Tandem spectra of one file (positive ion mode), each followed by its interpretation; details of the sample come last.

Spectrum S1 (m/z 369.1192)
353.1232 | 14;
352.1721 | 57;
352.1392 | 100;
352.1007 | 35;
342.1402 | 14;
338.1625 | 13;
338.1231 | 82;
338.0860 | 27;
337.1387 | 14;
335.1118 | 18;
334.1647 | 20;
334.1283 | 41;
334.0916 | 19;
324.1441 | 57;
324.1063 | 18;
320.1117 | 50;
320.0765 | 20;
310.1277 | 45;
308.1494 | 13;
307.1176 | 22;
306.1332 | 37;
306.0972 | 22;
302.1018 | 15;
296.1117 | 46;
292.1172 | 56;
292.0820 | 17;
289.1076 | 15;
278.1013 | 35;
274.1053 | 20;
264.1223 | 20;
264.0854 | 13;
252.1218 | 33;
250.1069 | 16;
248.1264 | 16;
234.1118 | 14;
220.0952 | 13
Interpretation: Tentative composition C17H21O9+. A better scan would help confirm this. It comes off at 3.3 min.

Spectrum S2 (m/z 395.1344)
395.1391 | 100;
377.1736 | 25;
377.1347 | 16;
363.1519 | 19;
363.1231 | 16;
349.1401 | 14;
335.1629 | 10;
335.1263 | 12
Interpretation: Tentative composition C19H23O9+. A better scan would help confirm this. It comes off at 3.4 min.

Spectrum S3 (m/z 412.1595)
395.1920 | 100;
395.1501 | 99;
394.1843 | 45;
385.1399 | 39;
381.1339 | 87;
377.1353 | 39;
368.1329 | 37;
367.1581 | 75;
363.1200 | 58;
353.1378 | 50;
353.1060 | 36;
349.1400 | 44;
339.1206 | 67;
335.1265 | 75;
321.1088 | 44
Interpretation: Tentative composition C19H26NO9+. A better scan would help confirm this. It comes off at 3.4 min.

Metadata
Source given for the study: environmental samples
Mass spectrometer: Q Exactive
Setting: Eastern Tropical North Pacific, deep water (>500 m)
Material: deep seawater dissolved organic matter
Dataset: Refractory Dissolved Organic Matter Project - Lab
Tags: dissolved organic matter
